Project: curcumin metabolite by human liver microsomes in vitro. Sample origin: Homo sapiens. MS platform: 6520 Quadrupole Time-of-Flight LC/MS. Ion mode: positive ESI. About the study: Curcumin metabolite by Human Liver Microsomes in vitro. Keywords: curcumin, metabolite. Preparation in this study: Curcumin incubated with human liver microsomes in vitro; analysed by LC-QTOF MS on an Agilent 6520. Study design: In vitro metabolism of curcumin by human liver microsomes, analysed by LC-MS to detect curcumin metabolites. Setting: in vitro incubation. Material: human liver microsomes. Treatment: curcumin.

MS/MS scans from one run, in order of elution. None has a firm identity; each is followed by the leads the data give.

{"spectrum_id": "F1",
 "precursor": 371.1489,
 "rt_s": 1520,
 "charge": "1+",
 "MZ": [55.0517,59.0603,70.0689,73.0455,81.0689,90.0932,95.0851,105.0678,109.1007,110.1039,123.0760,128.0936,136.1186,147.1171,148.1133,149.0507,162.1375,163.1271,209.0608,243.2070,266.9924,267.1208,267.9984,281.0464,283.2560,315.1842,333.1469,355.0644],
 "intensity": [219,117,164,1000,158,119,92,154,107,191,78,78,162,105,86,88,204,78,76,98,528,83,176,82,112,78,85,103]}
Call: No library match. Formula: undetermined. Low-mass fragments fit 147.1171 C11H15+, 109.1007 C8H13+, 95.0851 C7H11+, 81.0689 C6H9+, 59.0603 C2H7N2+.

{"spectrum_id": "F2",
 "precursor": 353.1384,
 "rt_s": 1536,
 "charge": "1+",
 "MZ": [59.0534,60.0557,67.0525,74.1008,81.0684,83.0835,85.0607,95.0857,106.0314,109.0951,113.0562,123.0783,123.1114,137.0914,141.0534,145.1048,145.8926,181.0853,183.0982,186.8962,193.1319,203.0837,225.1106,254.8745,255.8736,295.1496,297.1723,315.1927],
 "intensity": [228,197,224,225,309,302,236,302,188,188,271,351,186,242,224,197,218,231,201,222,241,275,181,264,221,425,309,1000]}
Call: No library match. Formula: undetermined. Low-mass fragments fit 95.0857 C7H11+.

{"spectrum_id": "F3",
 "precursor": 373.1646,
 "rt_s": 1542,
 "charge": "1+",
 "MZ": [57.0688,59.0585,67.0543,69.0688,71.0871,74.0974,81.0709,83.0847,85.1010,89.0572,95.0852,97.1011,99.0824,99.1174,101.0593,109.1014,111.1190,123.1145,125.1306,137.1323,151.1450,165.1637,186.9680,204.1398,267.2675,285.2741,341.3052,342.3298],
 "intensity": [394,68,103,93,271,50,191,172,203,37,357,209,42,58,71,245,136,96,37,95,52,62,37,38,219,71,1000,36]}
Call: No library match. Formula: undetermined. Low-mass fragments fit 137.1323 C10H17+, 109.1014 C8H13+, 97.1011 C7H13+, 95.0852 C7H11+, 85.1010 C6H13+, 83.0847 C6H11+, 67.0543 C5H7+, 57.0688 C4H9+.

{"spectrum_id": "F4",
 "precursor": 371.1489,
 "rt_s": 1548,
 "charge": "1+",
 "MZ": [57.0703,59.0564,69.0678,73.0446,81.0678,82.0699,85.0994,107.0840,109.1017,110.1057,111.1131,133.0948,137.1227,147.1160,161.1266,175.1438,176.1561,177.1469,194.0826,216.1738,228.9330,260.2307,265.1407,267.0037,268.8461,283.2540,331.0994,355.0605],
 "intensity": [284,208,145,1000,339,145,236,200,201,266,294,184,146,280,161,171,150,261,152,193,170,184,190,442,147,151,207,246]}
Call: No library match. Formula: undetermined. Low-mass fragments fit 147.1160 C11H15+, 109.1017 C8H13+, 57.0703 C4H9+.

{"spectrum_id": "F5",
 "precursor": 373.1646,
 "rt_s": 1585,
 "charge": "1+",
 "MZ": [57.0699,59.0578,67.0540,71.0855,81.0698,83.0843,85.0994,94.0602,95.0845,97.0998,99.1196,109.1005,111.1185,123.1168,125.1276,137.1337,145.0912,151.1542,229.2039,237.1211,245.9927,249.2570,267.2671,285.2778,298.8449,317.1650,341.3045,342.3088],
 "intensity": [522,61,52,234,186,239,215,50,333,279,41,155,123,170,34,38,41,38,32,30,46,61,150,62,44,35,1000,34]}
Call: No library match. Formula: undetermined. Low-mass fragments fit 123.1168 C9H15+, 109.1005 C8H13+, 95.0845 C7H11+, 81.0698 C6H9+, 71.0855 C5H11+, 67.0540 C5H7+, 57.0699 C4H9+.

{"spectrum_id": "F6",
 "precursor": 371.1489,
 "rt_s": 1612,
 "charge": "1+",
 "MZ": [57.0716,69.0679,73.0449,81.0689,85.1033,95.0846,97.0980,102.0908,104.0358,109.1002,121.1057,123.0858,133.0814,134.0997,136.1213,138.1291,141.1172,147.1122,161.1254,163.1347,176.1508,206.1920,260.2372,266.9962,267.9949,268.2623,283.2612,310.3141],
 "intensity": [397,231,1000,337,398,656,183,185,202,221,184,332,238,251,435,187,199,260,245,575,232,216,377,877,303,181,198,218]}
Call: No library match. Formula: undetermined. Low-mass fragments fit 147.1122 C6H15N2O2+, 109.1002 C8H13+, 95.0846 C7H11+, 81.0689 C6H9+.

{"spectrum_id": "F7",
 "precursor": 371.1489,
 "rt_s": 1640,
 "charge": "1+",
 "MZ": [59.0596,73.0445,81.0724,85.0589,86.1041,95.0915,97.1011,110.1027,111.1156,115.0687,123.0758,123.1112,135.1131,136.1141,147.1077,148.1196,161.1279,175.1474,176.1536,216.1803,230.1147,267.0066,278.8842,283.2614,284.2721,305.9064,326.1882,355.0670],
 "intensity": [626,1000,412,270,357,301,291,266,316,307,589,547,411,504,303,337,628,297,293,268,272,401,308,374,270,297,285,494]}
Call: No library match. Formula: undetermined. Low-mass fragments fit 111.1156 C8H15+, 97.1011 C7H13+, 59.0596 C2H7N2+.

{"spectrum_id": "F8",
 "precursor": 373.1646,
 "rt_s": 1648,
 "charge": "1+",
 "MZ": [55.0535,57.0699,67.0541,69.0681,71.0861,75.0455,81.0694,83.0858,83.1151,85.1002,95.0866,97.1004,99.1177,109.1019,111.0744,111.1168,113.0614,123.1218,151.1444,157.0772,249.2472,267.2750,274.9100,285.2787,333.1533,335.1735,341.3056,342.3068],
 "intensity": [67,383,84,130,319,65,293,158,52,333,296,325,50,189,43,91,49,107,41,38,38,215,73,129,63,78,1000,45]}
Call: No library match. Formula: undetermined. Low-mass fragments fit 111.1168 C8H15+, 109.1019 C8H13+, 97.1004 C7H13+, 85.1002 C6H13+, 83.0858 C6H11+, 81.0694 C6H9+, 71.0861 C5H11+, 57.0699 C4H9+.

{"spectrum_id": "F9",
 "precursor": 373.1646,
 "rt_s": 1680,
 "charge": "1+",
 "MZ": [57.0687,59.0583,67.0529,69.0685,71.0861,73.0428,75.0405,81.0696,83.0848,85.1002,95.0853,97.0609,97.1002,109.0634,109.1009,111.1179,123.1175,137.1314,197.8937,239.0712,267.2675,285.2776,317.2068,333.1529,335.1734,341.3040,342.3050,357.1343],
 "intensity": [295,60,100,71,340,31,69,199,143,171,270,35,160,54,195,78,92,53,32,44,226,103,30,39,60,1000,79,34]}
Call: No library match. Formula: undetermined. Low-mass fragments fit 123.1175 C9H15+, 109.1009 C8H13+, 97.1002 C7H13+, 95.0853 C7H11+, 85.1002 C6H13+, 83.0848 C6H11+, 81.0696 C6H9+, 71.0861 C5H11+.

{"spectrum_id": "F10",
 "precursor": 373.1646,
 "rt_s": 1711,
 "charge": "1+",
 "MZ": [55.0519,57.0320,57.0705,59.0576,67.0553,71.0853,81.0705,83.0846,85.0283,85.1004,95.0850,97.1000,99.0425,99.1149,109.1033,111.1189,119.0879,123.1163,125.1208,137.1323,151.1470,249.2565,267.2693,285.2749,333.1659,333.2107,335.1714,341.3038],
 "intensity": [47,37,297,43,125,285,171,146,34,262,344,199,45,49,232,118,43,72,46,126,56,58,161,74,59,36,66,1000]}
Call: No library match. Formula: undetermined. Low-mass fragments fit 137.1323 C10H17+, 97.1000 C7H13+, 95.0850 C7H11+, 85.1004 C6H13+, 83.0846 C6H11+, 81.0705 C6H9+, 71.0853 C5H11+, 57.0705 C4H9+.

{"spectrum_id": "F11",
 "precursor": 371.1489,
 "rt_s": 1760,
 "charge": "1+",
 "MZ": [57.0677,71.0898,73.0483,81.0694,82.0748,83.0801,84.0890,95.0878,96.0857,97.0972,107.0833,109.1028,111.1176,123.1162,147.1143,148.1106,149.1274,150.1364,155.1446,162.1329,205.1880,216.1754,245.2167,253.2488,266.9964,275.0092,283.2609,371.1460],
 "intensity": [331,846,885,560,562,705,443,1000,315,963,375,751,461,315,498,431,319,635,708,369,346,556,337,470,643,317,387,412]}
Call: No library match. Formula: undetermined. Low-mass fragments fit 149.1274 C6H17N2O2+, 123.1162 C9H15+, 81.0694 C6H9+.

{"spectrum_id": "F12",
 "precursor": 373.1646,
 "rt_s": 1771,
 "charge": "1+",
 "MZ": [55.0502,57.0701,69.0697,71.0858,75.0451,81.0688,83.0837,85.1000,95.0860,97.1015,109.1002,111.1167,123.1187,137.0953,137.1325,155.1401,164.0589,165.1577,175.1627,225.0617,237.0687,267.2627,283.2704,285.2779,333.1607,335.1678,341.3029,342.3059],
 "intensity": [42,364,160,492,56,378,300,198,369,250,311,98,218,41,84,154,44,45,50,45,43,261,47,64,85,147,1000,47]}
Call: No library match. Formula: undetermined. Low-mass fragments fit 111.1167 C8H15+, 109.1002 C8H13+, 97.1015 C7H13+, 95.0860 C7H11+, 85.1000 C6H13+, 71.0858 C5H11+, 69.0697 C5H9+, 57.0701 C4H9+.

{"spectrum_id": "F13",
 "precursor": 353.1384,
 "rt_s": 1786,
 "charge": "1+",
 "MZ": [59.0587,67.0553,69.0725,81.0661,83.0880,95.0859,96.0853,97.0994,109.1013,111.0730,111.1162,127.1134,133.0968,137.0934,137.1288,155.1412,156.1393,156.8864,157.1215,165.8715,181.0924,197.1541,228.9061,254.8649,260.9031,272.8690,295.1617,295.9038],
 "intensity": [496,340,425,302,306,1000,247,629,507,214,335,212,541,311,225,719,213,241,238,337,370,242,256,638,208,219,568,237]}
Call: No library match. Formula: undetermined. Low-mass fragments fit 133.0968 C5H13N2O2+, 111.1162 C8H15+, 109.1013 C8H13+, 95.0859 C7H11+.
